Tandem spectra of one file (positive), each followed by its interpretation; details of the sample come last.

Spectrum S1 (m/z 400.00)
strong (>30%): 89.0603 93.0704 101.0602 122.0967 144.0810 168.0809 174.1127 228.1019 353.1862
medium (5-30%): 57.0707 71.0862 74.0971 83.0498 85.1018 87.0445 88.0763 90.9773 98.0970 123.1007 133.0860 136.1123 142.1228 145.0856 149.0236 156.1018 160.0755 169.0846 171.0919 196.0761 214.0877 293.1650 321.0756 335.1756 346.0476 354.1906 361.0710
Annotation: Small ions: 174.1127 C8H16NO3+, 171.0919 C11H11N2+, 160.0755 C10H10NO+, 156.1018 C8H14NO2+, 144.0810 C10H10N+, 142.1228 C8H16NO+, 136.1123 C9H14N+, 133.0860 C6H13O3+, 122.0967 C8H12N+, 101.0602 C5H9O2+, 98.0970 C6H12N+, 93.0704 C7H9+, 89.0603 C4H9O2+, 88.0763 C4H10NO+, 87.0445 C4H7O2+, 85.1018 C6H13+, 83.0498 C5H7O+, 74.0971 C4H12N+, 71.0862 C5H11+. Commonly read as 89.0603 (polyethylene glycol unit), though other structures fit. No formula scored well. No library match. tR 273 s.

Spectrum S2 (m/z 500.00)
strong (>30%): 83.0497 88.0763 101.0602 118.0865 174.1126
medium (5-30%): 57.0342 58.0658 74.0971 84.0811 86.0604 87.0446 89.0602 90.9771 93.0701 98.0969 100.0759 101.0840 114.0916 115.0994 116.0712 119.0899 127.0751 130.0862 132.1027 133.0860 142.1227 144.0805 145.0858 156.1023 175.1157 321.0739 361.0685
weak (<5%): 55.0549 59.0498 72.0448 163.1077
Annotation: Small ions: 174.1126 C8H16NO3+, 156.1023 C8H14NO2+, 145.0858 C7H13O3+, 144.0805 C10H10N+, 142.1227 C8H16NO+, 133.0860 C6H13O3+, 130.0862 C6H12NO2+, 127.0751 C7H11O2+, 118.0865 C5H12NO2+, 116.0712 C5H10NO2+, 114.0916 C6H12NO+, 101.0602 C5H9O2+, 100.0759 C5H10NO+, 98.0969 C6H12N+, 93.0701 C7H9+, 89.0602 C4H9O2+, 88.0763 C4H10NO+, 87.0446 C4H7O2+, 86.0604 C4H8NO+, 84.0811 C5H10N+, 83.0497 C5H7O+, 74.0971 C4H12N+. Commonly read as 89.0602 (polyethylene glycol unit), though other structures fit. No formula scored well. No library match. tR 273 s.

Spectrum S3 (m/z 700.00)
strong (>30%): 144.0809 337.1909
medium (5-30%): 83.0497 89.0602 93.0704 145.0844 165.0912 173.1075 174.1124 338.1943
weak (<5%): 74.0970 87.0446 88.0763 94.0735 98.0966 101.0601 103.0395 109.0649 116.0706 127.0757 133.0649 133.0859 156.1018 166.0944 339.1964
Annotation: Small ions: 174.1124 C8H16NO3+, 173.1075 C11H13N2+, 144.0809 C10H10N+, 93.0704 C7H9+, 89.0602 C4H9O2+, 83.0497 C5H7O+. No formula scored well. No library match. tR 273 s.

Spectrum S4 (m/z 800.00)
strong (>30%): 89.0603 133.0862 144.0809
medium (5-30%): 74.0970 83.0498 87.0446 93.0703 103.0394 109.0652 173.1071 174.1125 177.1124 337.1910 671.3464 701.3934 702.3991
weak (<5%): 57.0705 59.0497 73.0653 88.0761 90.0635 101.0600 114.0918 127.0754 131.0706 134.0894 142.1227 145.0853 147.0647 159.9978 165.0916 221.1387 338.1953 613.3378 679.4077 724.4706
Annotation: Small ions: 174.1125 C8H16NO3+, 173.1071 C11H13N2+, 144.0809 C10H10N+, 133.0862 C6H13O3+, 109.0652 C7H9O+, 103.0394 C4H7O3+, 93.0703 C7H9+, 89.0603 C4H9O2+, 87.0446 C4H7O2+, 83.0498 C5H7O+, 74.0970 C4H12N+. Commonly read as 133.0862 (polyethylene glycol unit), 89.0603 (polyethylene glycol unit), though other structures fit. No formula scored well. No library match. tR 273 s.

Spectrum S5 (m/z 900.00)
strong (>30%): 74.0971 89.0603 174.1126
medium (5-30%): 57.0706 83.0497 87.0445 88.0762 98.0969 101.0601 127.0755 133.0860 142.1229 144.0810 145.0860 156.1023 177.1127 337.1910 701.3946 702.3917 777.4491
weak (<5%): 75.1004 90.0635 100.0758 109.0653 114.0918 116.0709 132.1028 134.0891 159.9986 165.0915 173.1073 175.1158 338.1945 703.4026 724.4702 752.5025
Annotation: Small ions: 174.1126 C8H16NO3+, 156.1023 C8H14NO2+, 145.0860 C7H13O3+, 144.0810 C10H10N+, 142.1229 C8H16NO+, 133.0860 C6H13O3+, 127.0755 C7H11O2+, 101.0601 C5H9O2+, 98.0969 C6H12N+, 89.0603 C4H9O2+, 88.0762 C4H10NO+, 87.0445 C4H7O2+, 83.0497 C5H7O+, 74.0971 C4H12N+. Commonly read as 133.0860 (polyethylene glycol unit), 89.0603 (polyethylene glycol unit), though other structures fit. No formula scored well. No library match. tR 273 s.

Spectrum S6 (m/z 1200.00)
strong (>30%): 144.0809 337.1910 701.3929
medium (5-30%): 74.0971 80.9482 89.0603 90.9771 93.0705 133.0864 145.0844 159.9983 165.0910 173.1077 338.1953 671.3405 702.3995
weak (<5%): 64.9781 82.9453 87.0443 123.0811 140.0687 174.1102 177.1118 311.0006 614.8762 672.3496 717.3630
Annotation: Small ions: 173.1077 C11H13N2+, 144.0809 C10H10N+, 133.0864 C6H13O3+, 93.0705 C7H9+, 89.0603 C4H9O2+, 74.0971 C4H12N+. Commonly read as 89.0603 (polyethylene glycol unit), though other structures fit. No formula scored well. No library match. tR 274 s.

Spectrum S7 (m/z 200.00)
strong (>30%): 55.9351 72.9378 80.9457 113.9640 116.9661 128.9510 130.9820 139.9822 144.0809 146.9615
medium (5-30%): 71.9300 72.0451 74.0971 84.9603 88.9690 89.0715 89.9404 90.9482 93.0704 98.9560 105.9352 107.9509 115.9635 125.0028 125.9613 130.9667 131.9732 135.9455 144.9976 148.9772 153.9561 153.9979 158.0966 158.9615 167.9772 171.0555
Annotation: Likely inorganic or metal-containing ion. tR 274 s.

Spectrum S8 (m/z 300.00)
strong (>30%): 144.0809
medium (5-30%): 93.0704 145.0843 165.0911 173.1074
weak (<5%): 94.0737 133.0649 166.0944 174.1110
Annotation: Small ions: 93.0704 C7H9+. No formula scored well. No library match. tR 274 s.

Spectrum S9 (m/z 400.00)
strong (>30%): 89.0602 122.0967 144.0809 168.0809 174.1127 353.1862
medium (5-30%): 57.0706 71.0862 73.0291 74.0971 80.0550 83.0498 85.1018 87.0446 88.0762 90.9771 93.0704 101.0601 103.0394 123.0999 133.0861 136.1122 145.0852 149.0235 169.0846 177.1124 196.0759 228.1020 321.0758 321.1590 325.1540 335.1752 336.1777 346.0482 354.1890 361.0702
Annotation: Small ions: 174.1127 C8H16NO3+, 144.0809 C10H10N+, 136.1122 C9H14N+, 133.0861 C6H13O3+, 122.0967 C8H12N+, 103.0394 C4H7O3+, 101.0601 C5H9O2+, 93.0704 C7H9+, 89.0602 C4H9O2+, 88.0762 C4H10NO+, 87.0446 C4H7O2+, 85.1018 C6H13+, 83.0498 C5H7O+, 74.0971 C4H12N+, 71.0862 C5H11+. Commonly read as 133.0861 (polyethylene glycol unit), 89.0602 (polyethylene glycol unit), though other structures fit. No formula scored well. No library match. tR 274 s.

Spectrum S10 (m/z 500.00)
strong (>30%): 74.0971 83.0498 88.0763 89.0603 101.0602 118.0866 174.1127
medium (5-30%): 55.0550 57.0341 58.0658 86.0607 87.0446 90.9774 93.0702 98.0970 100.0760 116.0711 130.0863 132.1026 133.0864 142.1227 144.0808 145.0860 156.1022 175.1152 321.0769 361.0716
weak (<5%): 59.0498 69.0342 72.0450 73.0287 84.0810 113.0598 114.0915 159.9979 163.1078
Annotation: Small ions: 174.1127 C8H16NO3+, 156.1022 C8H14NO2+, 145.0860 C7H13O3+, 144.0808 C10H10N+, 142.1227 C8H16NO+, 133.0864 C6H13O3+, 132.1026 C6H14NO2+, 130.0863 C6H12NO2+, 118.0866 C5H12NO2+, 116.0711 C5H10NO2+, 101.0602 C5H9O2+, 100.0760 C5H10NO+, 98.0970 C6H12N+, 93.0702 C7H9+, 89.0603 C4H9O2+, 88.0763 C4H10NO+, 87.0446 C4H7O2+, 86.0607 C4H8NO+, 83.0498 C5H7O+, 74.0971 C4H12N+, 58.0658 C3H8N+, 57.0341 C3H5O+. Commonly read as 89.0603 (polyethylene glycol unit), though other structures fit. No formula scored well. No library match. tR 275 s.

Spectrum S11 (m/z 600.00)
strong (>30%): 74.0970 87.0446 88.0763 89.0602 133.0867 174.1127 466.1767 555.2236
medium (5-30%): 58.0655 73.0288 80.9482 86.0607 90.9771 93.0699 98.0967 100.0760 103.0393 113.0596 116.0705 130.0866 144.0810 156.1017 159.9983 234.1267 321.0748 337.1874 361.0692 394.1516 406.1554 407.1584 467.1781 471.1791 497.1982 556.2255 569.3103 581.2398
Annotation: Small ions: 174.1127 C8H16NO3+, 156.1017 C8H14NO2+, 144.0810 C10H10N+, 130.0866 C6H12NO2+, 116.0705 C5H10NO2+, 113.0596 C6H9O2+, 103.0393 C4H7O3+, 100.0760 C5H10NO+, 98.0967 C6H12N+, 93.0699 C7H9+, 89.0602 C4H9O2+, 88.0763 C4H10NO+, 87.0446 C4H7O2+, 86.0607 C4H8NO+, 74.0970 C4H12N+, 73.0288 C3H5O2+, 58.0655 C3H8N+. Commonly read as 89.0602 (polyethylene glycol unit), though other structures fit. No formula scored well. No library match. tR 275 s.

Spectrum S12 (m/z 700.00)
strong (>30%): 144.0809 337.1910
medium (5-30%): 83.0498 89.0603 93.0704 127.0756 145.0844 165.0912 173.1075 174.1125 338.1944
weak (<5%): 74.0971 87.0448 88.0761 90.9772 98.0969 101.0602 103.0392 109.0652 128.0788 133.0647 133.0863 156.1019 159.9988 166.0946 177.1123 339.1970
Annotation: Small ions: 174.1125 C8H16NO3+, 173.1075 C11H13N2+, 144.0809 C10H10N+, 127.0756 C7H11O2+, 93.0704 C7H9+, 89.0603 C4H9O2+, 83.0498 C5H7O+. No formula scored well. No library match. tR 275 s.

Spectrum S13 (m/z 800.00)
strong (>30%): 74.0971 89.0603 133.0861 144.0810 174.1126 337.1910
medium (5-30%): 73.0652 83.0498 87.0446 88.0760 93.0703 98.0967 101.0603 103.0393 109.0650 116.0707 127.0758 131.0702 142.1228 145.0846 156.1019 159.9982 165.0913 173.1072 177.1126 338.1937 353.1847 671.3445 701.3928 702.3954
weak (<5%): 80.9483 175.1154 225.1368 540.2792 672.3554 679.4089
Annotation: Small ions: 174.1126 C8H16NO3+, 173.1072 C11H13N2+, 165.0913 C10H13O2+, 156.1019 C8H14NO2+, 144.0810 C10H10N+, 142.1228 C8H16NO+, 133.0861 C6H13O3+, 131.0702 C6H11O3+, 127.0758 C7H11O2+, 116.0707 C5H10NO2+, 109.0650 C7H9O+, 103.0393 C4H7O3+, 101.0603 C5H9O2+, 98.0967 C6H12N+, 93.0703 C7H9+, 89.0603 C4H9O2+, 88.0760 C4H10NO+, 87.0446 C4H7O2+, 83.0498 C5H7O+, 74.0971 C4H12N+, 73.0652 C4H9O+. Commonly read as 133.0861 (polyethylene glycol unit), 89.0603 (polyethylene glycol unit), though other structures fit. No formula scored well. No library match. tR 275 s.

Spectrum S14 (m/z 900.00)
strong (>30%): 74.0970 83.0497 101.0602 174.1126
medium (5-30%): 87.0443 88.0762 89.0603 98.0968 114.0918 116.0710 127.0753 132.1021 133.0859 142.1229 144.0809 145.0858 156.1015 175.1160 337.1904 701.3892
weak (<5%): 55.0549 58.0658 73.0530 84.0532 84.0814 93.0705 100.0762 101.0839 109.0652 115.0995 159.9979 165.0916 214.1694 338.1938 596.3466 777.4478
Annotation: Small ions: 174.1126 C8H16NO3+, 145.0858 C7H13O3+, 144.0809 C10H10N+, 142.1229 C8H16NO+, 133.0859 C6H13O3+, 132.1021 C6H14NO2+, 127.0753 C7H11O2+, 116.0710 C5H10NO2+, 114.0918 C6H12NO+, 101.0602 C5H9O2+, 98.0968 C6H12N+, 89.0603 C4H9O2+, 88.0762 C4H10NO+, 87.0443 C4H7O2+, 83.0497 C5H7O+, 74.0970 C4H12N+. Commonly read as 89.0603 (polyethylene glycol unit), though other structures fit. No formula scored well. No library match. tR 275 s.

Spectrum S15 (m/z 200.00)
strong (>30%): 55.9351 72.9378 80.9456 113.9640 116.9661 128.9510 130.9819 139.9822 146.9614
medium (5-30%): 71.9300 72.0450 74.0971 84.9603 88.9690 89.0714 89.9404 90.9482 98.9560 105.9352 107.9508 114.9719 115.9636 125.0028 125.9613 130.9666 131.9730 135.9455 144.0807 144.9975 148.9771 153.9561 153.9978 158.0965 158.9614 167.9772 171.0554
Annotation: Likely inorganic or metal-containing ion. tR 276 s.

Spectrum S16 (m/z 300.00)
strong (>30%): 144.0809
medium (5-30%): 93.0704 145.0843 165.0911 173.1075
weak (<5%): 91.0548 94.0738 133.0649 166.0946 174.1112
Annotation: Small ions: 93.0704 C7H9+. No formula scored well. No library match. tR 276 s.

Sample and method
Instrument: Q Exactive HF
Preparation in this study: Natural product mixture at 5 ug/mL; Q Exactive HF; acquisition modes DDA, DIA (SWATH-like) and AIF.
Study design: A mixture of natural product standards was analysed with three acquisition modes: data-dependent MS/MS, data-independent (SWATH) and all-ion fragmentation. The design compares acquisition methods with triplicate injections.
Material: mixture of natural product standards
Method: data-independent acquisition (DIA/SWATH), Q Exactive HF
Dose: 5 ug/mL
Run type: standard
Study: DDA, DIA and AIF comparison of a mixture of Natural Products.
Tags: DDA MS/MS, DIA, AIF, Natural Products
Accession: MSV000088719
